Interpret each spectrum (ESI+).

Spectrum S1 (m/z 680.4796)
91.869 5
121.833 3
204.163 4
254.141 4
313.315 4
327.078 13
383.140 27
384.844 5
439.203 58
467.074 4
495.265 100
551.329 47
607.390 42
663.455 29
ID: [M+NH4]+ of C42H63O4P, probably Tris(2,4-di-tert-butylphenyl)phosphate, CC(C)(C)c1ccc(OP(=O)(Oc2ccc(C(C)(C)C)cc2C(C)(C)C)Oc2ccc(C(C)(C)C)cc2C(C)(C)C)c(C(C)(C)C)c1. Class: Organic phosphoric acids and derivatives. Elutes at 11.9 min.
Peaks: 383.140 C22H24O4P+; 439.203 C26H32O4P+; 495.265 C30H40O4P+ loss of C12H27N; 551.329 C34H48O4P+ loss of C8H19N; 607.390 C38H56O4P+ loss of C4H11N; 663.455 C42H64O4P+ loss of NH3
Possible structures for C42H63O4P [M+NH4]+ (probability): 0.83 Tris(2,4-di-tert-butylphenyl)phosphate, CC(C)(C)c1ccc(OP(=O)(Oc2ccc(C(C)(C)C)cc2C(C)(C)C)Oc2ccc(C(C)(C)C)cc2C(C)(C)C)c(C(C)(C)C)c1; 0.17 not listed

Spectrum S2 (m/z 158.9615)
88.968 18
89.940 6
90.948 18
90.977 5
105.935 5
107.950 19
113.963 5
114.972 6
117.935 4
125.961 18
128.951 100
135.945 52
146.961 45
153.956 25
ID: Likely inorganic or metal-containing ion. Elutes at 1.7 min.

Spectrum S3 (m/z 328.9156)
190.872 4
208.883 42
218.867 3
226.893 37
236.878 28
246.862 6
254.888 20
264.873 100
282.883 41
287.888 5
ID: Likely inorganic or metal-containing ion. Elutes at 13.8 min.

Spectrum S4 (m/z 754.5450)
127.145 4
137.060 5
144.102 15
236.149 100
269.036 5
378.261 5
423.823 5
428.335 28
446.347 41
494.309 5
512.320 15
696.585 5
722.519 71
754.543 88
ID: Neutral losses: CH4O to 722.519. Tentative formulas, best first: C42H76NO10+ (score 0.16, explains 85%). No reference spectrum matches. Elutes at 7.6 min.

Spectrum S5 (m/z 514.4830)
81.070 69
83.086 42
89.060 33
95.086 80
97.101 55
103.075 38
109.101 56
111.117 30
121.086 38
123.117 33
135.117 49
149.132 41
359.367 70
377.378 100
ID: Tentative composition C31H64NO4+. Elutes at 11.0 min.
Peaks: 81.070 C6H9+; 83.086 C6H11+; 95.086 C7H11+; 97.101 C7H13+; 103.075 C5H11O2+; 109.101 C8H13+; 111.117 C8H15+; 121.086 C5H13O3+; 123.117 C9H15+; 135.117 C10H15+; 149.132 C11H17+

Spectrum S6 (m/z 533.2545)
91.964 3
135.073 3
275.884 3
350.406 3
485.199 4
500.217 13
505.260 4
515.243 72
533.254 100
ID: C33H33N4O3+; most likely C33H32N4O3 as [M+H]+. No structure assigned. This scan alone may not settle the call. Elutes at 7.5 min.
Peaks: 485.199 C31H25N4O2+ loss of C2H8O; 505.260 C32H33N4O2+ loss of CO; 515.243 C33H31N4O2+ loss of H2O; 533.254 precursor

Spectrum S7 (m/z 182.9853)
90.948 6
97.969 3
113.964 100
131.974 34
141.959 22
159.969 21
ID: Likely inorganic or metal-containing ion. Elutes at 1.9 min.

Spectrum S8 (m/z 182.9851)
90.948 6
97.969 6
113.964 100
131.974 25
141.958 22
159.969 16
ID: Likely inorganic or metal-containing ion. Elutes at 13.8 min.

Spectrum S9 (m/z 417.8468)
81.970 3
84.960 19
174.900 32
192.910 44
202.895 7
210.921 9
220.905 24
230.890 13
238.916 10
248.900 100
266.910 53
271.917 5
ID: Likely inorganic or metal-containing ion. Elutes at 13.8 min.

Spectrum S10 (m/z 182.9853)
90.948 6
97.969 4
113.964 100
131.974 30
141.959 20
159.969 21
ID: Likely inorganic or metal-containing ion. Elutes at 2.1 min.

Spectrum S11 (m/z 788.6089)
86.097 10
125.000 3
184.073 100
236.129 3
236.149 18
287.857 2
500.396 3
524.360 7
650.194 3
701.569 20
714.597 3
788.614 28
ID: Tentative composition C44H85NO8P+. The selected precursor is its M+2 isotope peak. Elutes at 9.1 min.

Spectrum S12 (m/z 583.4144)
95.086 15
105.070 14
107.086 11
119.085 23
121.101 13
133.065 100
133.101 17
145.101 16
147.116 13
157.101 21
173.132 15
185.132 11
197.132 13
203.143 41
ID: [M+H]+ of C40H54O3; a weak lead is 4',4'-dihydroxyechinenone, CC(C=CC=C(C)C=CC1=C(C)C(=O)CCC1(C)C)=CC=CC=C(C)C=CC=C(C)C=CC1=C(C)C(O)(O)CCC1(C)C or something close to it. Elutes at 8.7 min.
Peaks: 95.086 C7H11+; 105.070 C8H9+; 107.086 C8H11+; 119.085 C9H11+; 121.101 C9H13+; 133.065 C9H9O+; 133.101 C10H13+; 145.101 C11H13+; 147.116 C11H15+; 157.101 C12H13+; 173.132 C13H17+; 185.132 C14H17+; 197.132 C15H17+; 203.143 C14H19O+
Possible structures for C40H54O3 [M+H]+ (probability): 0.12 4',4'-dihydroxyechinenone, CC(C=CC=C(C)C=CC1=C(C)C(=O)CCC1(C)C)=CC=CC=C(C)C=CC=C(C)C=CC1=C(C)C(O)(O)CCC1(C)C; 0.03 CC(C=CC=C(C)C=CC=C(C)C=CC(O)C(C)(C)O)=CC=CC=C(C)C=CC=C(C)C=CC1=C(C)C(=O)CCC1(C)C; 0.85 not listed

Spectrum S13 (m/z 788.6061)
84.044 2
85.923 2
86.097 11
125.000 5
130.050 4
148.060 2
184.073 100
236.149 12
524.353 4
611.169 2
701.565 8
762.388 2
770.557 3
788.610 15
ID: Tentative composition C44H85NO8P+. The selected precursor is its M+2 isotope peak. Elutes at 9.1 min.

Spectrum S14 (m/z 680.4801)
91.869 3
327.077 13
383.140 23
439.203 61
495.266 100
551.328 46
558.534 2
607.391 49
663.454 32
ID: [M+NH4]+ of C42H63O4P, probably Tris(2,4-di-tert-butylphenyl)phosphate, CC(C)(C)c1ccc(OP(=O)(Oc2ccc(C(C)(C)C)cc2C(C)(C)C)Oc2ccc(C(C)(C)C)cc2C(C)(C)C)c(C(C)(C)C)c1. Elutes at 11.7 min.
Peaks: 327.077 C18H16O4P+; 383.140 C22H24O4P+; 439.203 C26H32O4P+; 495.266 C30H40O4P+ loss of C12H27N; 551.328 C34H48O4P+ loss of C8H19N; 607.391 C38H56O4P+ loss of C4H11N; 663.454 C42H64O4P+ loss of NH3
Possible structures for C42H63O4P [M+NH4]+ (probability): 0.84 Tris(2,4-di-tert-butylphenyl)phosphate, CC(C)(C)c1ccc(OP(=O)(Oc2ccc(C(C)(C)C)cc2C(C)(C)C)Oc2ccc(C(C)(C)C)cc2C(C)(C)C)c(C(C)(C)C)c1; 0.16 not listed

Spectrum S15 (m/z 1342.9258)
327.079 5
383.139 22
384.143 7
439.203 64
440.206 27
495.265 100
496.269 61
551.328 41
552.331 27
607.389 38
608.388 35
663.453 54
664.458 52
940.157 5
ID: The ion is C84H130NO8P2+. Another ion of the same compound would help confirm this. Elutes at 11.8 min.

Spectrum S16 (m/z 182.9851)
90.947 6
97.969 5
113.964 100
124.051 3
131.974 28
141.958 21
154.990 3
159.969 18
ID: Likely inorganic or metal-containing ion. Elutes at 4.5 min.

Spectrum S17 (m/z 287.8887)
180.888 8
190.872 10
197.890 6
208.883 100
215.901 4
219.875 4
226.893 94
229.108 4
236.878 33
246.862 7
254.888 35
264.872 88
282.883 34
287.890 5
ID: Likely inorganic or metal-containing ion. Elutes at 13.8 min.

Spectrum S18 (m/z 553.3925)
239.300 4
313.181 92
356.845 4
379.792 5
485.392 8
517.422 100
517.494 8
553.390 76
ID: The ion is C30H58NaO5S+. Another ion of the same compound would help confirm this. Elutes at 10.4 min.

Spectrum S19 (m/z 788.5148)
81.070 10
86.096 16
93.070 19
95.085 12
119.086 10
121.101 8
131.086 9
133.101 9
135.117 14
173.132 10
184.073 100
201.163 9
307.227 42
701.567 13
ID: Tentative composition C45H75NO8P+. This scan alone may not settle the call. Elutes at 9.0 min.
Peaks: 81.070 C6H9+; 86.096 C5H12N+; 93.070 C7H9+; 95.085 C7H11+; 119.086 C9H11+; 121.101 C9H13+; 131.086 C10H11+; 133.101 C10H13+; 135.117 C10H15+; 173.132 C13H17+; 184.073 C5H15NO4P+; 201.163 C15H21+; 307.227 C19H31O3+

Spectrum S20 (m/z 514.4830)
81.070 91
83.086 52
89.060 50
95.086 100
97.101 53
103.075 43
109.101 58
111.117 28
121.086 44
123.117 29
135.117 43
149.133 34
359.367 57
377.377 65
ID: C31H64NO4+; most likely C31H60O4 as [M+NH4]+. No structure assigned. Elutes at 10.8 min.
Peaks: 81.070 C6H9+; 83.086 C6H11+; 95.086 C7H11+; 97.101 C7H13+; 103.075 C5H11O2+; 109.101 C8H13+; 111.117 C8H15+; 121.086 C5H13O3+; 123.117 C9H15+; 135.117 C10H15+; 149.133 C11H17+
Possible structures for C31H60O4 [M+NH4]+ (probability): 0.09 CCCCCCCCC=CCCCCCCCCCCCCCCCC(=O)OC(COC)COC (in silico); 0.05 CCCCCCCCC=CCCCCCCCCCCCCCCCC(=O)OCC(COC)OC (in silico); 0.86 not listed

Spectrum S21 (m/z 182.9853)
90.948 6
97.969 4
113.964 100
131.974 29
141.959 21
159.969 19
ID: Likely inorganic or metal-containing ion. Elutes at 2.0 min.

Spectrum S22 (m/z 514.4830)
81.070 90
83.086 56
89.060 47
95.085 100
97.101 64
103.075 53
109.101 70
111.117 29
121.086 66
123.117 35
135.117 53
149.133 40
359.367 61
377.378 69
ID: C31H64NO4+; most likely C31H60O4 as [M+NH4]+. No structure assigned. Elutes at 10.9 min.
Peaks: 81.070 C6H9+; 83.086 C6H11+; 95.085 C7H11+; 97.101 C7H13+; 103.075 C5H11O2+; 109.101 C8H13+; 111.117 C8H15+; 121.086 C5H13O3+; 123.117 C9H15+; 135.117 C10H15+; 149.133 C11H17+
Possible structures for C31H60O4 [M+NH4]+ (probability): 0.09 CCCCCCCCC=CCCCCCCCCCCCCCCCC(=O)OC(COC)COC (in silico); 0.05 CCCCCCCCC=CCCCCCCCCCCCCCCCC(=O)OCC(COC)OC (in silico); 0.86 not listed

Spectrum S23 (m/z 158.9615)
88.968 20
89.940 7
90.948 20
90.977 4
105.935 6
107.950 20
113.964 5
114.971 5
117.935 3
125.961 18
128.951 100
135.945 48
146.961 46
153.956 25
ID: Likely inorganic or metal-containing ion. Elutes at 1.8 min.

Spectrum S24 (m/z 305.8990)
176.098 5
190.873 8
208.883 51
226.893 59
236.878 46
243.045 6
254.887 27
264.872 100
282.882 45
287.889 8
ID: Likely inorganic or metal-containing ion. Elutes at 13.8 min.

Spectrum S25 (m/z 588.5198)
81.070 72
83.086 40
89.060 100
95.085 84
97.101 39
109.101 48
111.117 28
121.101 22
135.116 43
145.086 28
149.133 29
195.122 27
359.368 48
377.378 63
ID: C34H70NO6+; most likely C34H66O6 as [M+NH4]+. No structure assigned. Elutes at 10.1 min.
Peaks: 81.070 C6H9+; 83.086 C6H11+; 95.085 C7H11+; 97.101 C7H13+; 109.101 C8H13+; 111.117 C8H15+; 121.101 C9H13+; 135.116 C10H15+; 145.086 C7H13O3+; 149.133 C11H17+; 195.122 C8H19O5+

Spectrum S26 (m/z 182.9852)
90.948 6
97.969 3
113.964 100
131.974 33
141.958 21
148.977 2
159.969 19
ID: Likely inorganic or metal-containing ion. Elutes at 1.7 min.

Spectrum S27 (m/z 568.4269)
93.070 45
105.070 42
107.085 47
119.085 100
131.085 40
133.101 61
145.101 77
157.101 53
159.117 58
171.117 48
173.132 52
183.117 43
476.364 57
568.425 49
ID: Fragments with one fitting formula: 159.117 C12H15+, 157.101 C12H13+, 133.101 C10H13+. No confident formula. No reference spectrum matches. Elutes at 9.4 min.

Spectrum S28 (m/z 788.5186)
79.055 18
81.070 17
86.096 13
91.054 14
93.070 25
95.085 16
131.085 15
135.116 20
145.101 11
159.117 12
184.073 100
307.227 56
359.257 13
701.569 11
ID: Tentative composition C45H75NO8P+. Elutes at 9.0 min.
Peaks: 79.055 C6H7+; 81.070 C6H9+; 86.096 C5H12N+; 91.054 C7H7+; 93.070 C7H9+; 95.085 C7H11+; 131.085 C10H11+; 135.116 C10H15+; 145.101 C11H13+; 159.117 C12H15+; 184.073 C5H15NO4P+; 307.227 C19H31O3+; 359.257 C23H35O3+

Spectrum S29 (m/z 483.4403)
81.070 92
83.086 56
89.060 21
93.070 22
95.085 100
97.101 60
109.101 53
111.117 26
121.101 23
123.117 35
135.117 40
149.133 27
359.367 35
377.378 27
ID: C30H59O4+; most likely C30H58O4 as [M+H]+. No structure assigned. Class: Glycerolipids. Elutes at 10.1 min.
Peaks: 81.070 C6H9+; 83.086 C6H11+; 93.070 C7H9+; 95.085 C7H11+; 97.101 C7H13+; 109.101 C8H13+; 111.117 C8H15+; 121.101 C9H13+; 123.117 C9H15+; 135.117 C10H15+; 149.133 C11H17+; 377.378 C26H49O+ loss of C4H10O3

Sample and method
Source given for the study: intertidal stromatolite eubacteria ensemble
Instrument: Q Exactive
Preparation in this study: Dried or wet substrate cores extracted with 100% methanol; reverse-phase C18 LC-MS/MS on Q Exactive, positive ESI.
Material: stromatolite substrate core
Extract: methanol (100%)
Time: day 1
Method: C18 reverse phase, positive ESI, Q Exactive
Setting: Lower of pool
Core depth: middle
Title: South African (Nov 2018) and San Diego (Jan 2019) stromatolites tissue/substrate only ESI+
